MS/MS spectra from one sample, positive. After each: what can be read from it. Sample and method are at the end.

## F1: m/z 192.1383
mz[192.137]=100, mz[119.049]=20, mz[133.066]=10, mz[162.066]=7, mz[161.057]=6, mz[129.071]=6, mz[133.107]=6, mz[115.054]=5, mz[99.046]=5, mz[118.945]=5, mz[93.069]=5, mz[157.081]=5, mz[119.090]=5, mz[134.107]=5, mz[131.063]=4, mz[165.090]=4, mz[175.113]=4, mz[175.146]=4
The ion is C12H18NO+. Elutes at 4.4 min.

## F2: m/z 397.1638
mz[397.165]=100 "C23H25O6+ (precursor)", mz[245.116]=73 "C15H17O3+", mz[175.039]=52 "C10H7O3+", mz[327.086]=27 "C18H15O6+ loss of C5H10", mz[395.238]=20, mz[246.121]=20, mz[163.039]=12 "C9H7O3+", mz[379.248]=10, mz[328.086]=8, mz[176.040]=7, mz[111.080]=7 "C7H11O+", mz[205.047]=7, mz[395.271]=7, mz[167.104]=6, mz[183.100]=6 "C10H15O3+", mz[377.233]=5, mz[378.275]=5, mz[207.135]=5
Tentative composition C23H25O6+. This scan alone may not settle the call. Elutes at 4.4 min.

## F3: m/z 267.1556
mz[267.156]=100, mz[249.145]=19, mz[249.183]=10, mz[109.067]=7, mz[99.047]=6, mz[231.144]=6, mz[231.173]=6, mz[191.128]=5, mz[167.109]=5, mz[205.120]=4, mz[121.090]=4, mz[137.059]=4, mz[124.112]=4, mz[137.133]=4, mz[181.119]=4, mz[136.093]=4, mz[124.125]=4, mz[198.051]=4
Tentative composition C13H24NaO4+. This scan alone may not settle the call. Elutes at 4.4 min.

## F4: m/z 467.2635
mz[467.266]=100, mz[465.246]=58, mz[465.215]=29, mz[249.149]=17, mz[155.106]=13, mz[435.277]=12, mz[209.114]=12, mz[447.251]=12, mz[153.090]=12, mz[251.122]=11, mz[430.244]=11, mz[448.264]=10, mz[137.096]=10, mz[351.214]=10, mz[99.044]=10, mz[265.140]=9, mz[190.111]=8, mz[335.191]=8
Tentative composition C25H39O8+. Elutes at 4.5 min.

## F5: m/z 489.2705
mz[245.137]=100 "C12H21O5+", mz[227.127]=92 "C12H19O4+", mz[471.258]=75 "C24H39O9+ loss of H2O", mz[301.161]=42 "C15H25O6+", mz[189.112]=24 "C9H17O4+", mz[335.181]=23, mz[472.268]=21 "C24H40O9+•", mz[283.154]=20 "C15H23O5+", mz[125.094]=20, mz[246.139]=17, mz[453.246]=17 "C24H37O8+ loss of 2 H2O", mz[228.127]=17, mz[473.253]=17, mz[265.140]=16, mz[175.113]=16, mz[163.111]=15 "C11H15O+", mz[453.268]=15, mz[487.319]=14
Tentative composition C24H41O10+. Elutes at 4.5 min.

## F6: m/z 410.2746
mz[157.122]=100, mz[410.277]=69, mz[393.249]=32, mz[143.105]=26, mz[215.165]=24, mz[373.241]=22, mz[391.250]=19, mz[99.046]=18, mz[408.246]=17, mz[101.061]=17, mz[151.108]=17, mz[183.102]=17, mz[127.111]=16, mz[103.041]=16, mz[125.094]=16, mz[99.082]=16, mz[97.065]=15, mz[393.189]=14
The ion is C19H40NO8+. This scan alone may not settle the call. Elutes at 4.5 min.

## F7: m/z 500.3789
mz[483.353]=100 "C24H51O9+ loss of NH3", mz[500.378]=73 "C24H54NO9+ (precursor)", mz[117.090]=50 "C6H13O2+", mz[175.133]=43 "C9H19O3+", mz[484.356]=37, mz[233.174]=24 "C12H25O4+", mz[291.215]=13, mz[135.099]=6, mz[485.358]=5, mz[309.226]=5 "C15H33O6+", mz[467.262]=5, mz[107.085]=5 "C8H11+", mz[176.137]=5, mz[115.074]=4 "C6H11O2+", mz[367.269]=4 "C18H39O7+", mz[425.305]=4, mz[483.250]=4, mz[143.107]=4
Likely PPG (8), CC(O)COC(C)COC(C)COC(C)COC(C)COC(C)COC(C)COC(C)CO or a close isomer (C24H50O9, [M+NH4]+). Class: Organooxygen compounds. Elutes at 4.5 min.
Possible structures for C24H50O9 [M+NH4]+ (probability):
  PPG (8), CC(O)COC(C)COC(C)COC(C)COC(C)COC(C)COC(C)COC(C)CO: 35%
  CC(O)COC(C)COC(C)COC(C)COCC(C)OCC(C)OCC(C)OCC(C)O: 8%
  OCCCOCCCOCCCOCCCOCCCOCCCOCCCOCCCO: 4%
  not listed: 53%

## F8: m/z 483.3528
mz[117.091]=100 "C6H13O2+", mz[175.133]=81 "C9H19O3+", mz[483.350]=52 "C24H51O9+ (precursor)", mz[233.176]=27, mz[481.284]=19, mz[481.240]=13, mz[309.228]=12 "C15H33O6+", mz[449.262]=12, mz[291.213]=12, mz[137.059]=11 "C8H9O2+", mz[135.098]=9, mz[118.092]=9, mz[151.111]=8 "C10H15O+", mz[367.263]=8, mz[176.135]=7, mz[101.095]=7 "C6H13O+", mz[421.158]=7, mz[234.177]=7
Likely PPG (8), CC(O)COC(C)COC(C)COC(C)COC(C)COC(C)COC(C)COC(C)CO (C24H50O9, [M+H]+). Class: Organooxygen compounds. Elutes at 4.6 min.
Possible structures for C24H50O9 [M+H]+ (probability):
  PPG (8), CC(O)COC(C)COC(C)COC(C)COC(C)COC(C)COC(C)COC(C)CO: 83%
  CC(O)COC(C)COC(C)COC(C)COCC(C)OCC(C)OCC(C)OCC(C)O: 4%
  not listed: 13%

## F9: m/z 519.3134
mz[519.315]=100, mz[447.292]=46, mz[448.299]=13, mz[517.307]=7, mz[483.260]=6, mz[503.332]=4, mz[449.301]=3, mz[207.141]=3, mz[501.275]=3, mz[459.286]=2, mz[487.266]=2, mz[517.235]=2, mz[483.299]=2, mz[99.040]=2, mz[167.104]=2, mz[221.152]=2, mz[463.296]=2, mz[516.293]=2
Ion C24H48NaO10+, likely [M+Na]+ of C24H48O10; structure open. This ion alone may not settle the call. Elutes at 4.6 min.

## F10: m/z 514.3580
mz[131.070]=100 "C6H11O3+", mz[497.337]=63, mz[514.354]=51 "C24H52NO10+ (precursor)", mz[512.255]=40, mz[511.255]=32, mz[498.336]=13, mz[247.149]=12 "C19H19+", mz[117.089]=11 "C6H13O2+", mz[175.132]=11 "C9H19O3+", mz[205.120]=10, mz[478.286]=10, mz[479.305]=10, mz[189.129]=9, mz[189.110]=9, mz[125.059]=9 "C7H9O2+", mz[183.102]=9, mz[496.331]=9, mz[305.188]=9
Tentative composition C24H52NO10+. This ion alone may not settle the call. Elutes at 4.6 min.

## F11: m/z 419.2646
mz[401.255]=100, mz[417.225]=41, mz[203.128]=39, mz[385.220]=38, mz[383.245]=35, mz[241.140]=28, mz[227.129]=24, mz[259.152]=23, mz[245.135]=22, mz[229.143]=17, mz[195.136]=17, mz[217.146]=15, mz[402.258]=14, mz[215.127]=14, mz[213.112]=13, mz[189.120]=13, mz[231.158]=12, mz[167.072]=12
Neutral losses: H2O to 401.255, 2 H2O to 383.245. Elutes at 4.6 min.

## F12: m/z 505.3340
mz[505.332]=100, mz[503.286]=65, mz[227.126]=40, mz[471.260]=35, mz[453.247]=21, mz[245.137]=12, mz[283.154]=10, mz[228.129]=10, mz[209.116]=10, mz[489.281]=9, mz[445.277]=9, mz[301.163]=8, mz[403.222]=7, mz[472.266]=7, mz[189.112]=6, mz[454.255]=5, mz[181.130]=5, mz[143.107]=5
The ion is C24H50NaO9+. This ion alone may not settle the call. Elutes at 4.6 min.

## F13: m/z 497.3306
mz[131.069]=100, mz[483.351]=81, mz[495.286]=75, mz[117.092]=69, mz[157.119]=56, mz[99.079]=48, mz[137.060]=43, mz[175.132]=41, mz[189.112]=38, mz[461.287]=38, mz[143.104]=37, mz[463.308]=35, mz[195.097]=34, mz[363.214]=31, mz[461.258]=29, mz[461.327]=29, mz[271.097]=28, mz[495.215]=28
The ion is C24H49O10+. This scan alone may not settle the call. Much of the strong signal is not assigned to this ion. Elutes at 4.6 min.

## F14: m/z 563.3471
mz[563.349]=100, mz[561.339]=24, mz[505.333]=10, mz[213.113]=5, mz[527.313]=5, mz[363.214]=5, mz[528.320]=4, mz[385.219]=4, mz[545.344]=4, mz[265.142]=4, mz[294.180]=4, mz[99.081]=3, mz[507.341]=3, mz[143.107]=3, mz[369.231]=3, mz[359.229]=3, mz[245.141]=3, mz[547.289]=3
Low-mass fragments fit 143.107 C8H15O2+. Elutes at 4.7 min.

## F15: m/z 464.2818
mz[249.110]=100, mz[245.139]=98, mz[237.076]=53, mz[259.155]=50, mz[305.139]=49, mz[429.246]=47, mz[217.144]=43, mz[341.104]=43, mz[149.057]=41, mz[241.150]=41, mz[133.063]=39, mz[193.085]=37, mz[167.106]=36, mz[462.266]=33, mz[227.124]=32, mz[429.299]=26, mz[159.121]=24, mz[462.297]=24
Neutral losses: H2O + NH3 to 429.246. Elutes at 4.7 min.

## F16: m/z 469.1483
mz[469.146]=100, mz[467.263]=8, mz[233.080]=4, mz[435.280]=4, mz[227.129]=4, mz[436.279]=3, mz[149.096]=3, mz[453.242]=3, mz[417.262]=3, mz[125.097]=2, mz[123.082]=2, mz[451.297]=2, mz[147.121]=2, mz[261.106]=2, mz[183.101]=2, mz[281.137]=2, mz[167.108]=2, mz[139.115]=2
Low-mass fragments fit 125.097 C8H13O+. Elutes at 4.8 min.

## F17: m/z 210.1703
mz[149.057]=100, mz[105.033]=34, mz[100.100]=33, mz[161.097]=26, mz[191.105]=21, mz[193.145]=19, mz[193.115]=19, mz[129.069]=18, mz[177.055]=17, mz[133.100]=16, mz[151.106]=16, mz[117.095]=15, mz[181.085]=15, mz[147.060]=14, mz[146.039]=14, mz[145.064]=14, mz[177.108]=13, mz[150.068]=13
No confident match or formula. Elutes at 4.8 min.

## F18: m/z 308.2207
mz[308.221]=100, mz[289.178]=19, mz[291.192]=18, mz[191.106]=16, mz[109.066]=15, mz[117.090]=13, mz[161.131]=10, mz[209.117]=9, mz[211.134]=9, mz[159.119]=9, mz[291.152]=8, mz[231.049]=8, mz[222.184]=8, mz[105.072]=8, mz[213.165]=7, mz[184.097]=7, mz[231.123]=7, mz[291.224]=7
Tentative composition C18H30NO3+. Elutes at 4.8 min.

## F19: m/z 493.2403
mz[493.241]=100 "C24H38NaO9+ (precursor)", mz[249.108]=22 "C12H18NaO4+", mz[305.133]=11 "C15H22NaO5+", mz[491.291]=10, mz[245.142]=4, mz[125.098]=4, mz[143.106]=3 "C8H15O2+", mz[267.118]=2 "C12H20NaO5+", mz[189.115]=2, mz[455.257]=2, mz[449.254]=2, mz[490.321]=2, mz[477.326]=2, mz[107.085]=2 "C8H11+", mz[477.274]=2, mz[99.043]=2 "C5H7O2+", mz[173.137]=2, mz[227.123]=2 "C10H20NaO4+"
Tentative composition C24H38NaO9+. Elutes at 4.9 min.

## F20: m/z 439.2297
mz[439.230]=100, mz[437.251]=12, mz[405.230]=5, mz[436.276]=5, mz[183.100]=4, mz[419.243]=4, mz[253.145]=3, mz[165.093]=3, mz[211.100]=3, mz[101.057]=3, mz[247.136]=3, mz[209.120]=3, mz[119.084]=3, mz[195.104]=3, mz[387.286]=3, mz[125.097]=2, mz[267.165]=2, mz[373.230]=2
Tentative composition C21H36NaO8+. This ion alone may not settle the call. Elutes at 4.9 min.

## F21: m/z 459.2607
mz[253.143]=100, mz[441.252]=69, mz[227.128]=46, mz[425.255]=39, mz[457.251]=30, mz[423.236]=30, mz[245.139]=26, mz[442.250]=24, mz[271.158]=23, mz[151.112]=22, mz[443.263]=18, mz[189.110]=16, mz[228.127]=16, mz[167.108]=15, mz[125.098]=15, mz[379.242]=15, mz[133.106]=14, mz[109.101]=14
Low-mass fragments fit 151.112 C10H15O+, 109.101 C8H13+. Elutes at 5.0 min.

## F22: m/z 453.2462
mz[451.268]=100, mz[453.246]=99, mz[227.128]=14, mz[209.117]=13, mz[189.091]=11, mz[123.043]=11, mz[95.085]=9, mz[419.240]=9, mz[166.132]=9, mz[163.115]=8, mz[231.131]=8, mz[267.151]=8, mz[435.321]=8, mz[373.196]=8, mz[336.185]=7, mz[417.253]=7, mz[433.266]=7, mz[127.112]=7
Low-mass fragments fit 127.112 C8H15O+. Elutes at 5.0 min.

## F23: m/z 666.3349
mz[666.331]=100 "C30H52NO15+ (precursor)", mz[649.306]=91 "C30H49O15+ loss of NH3", mz[217.106]=40 "C10H17O5+", mz[650.309]=36, mz[155.069]=35 "C8H11O3+", mz[173.080]=17 "C8H13O4+", mz[227.126]=13 "C12H19O4+", mz[389.180]=13 "C18H29O9+", mz[605.288]=11, mz[651.300]=11, mz[433.206]=10 "C20H33O10+", mz[663.402]=9, mz[335.218]=9 "C20H31O4+", mz[475.254]=9 "C23H39O10+", mz[664.414]=8, mz[607.409]=6, mz[628.339]=6, mz[664.360]=5
Ion C30H52NO15+, likely [M+NH4]+ of C30H48O15; structure open. Class: Carboxylic acids and derivatives. This scan alone may not settle the call. Elutes at 5.0 min.
Possible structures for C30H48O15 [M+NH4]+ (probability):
  O=C1CCCCC(=O)OCCOCCOC(=O)CCCCC(=O)OCCOCCOC(=O)CCCCC(=O)OCCOCCO1 (in silico): 17%
  not listed: 83%

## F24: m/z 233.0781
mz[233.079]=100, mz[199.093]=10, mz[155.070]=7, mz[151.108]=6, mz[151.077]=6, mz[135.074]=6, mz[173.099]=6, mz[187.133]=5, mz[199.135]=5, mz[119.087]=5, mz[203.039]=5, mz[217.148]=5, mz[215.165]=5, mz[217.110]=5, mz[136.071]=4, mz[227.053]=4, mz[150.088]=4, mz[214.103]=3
Tentative composition C11H14NaO4+. This scan alone may not settle the call. Elutes at 5.1 min.

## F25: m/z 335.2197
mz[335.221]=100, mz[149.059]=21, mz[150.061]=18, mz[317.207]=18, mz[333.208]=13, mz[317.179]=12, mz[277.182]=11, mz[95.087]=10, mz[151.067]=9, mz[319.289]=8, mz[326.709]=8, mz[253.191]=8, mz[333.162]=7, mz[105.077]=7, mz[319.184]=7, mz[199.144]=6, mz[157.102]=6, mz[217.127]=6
Tentative composition C20H31O4+. This scan alone may not settle the call. Elutes at 5.1 min.

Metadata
Study organism: Homo sapiens
MS platform: maXis
Preparation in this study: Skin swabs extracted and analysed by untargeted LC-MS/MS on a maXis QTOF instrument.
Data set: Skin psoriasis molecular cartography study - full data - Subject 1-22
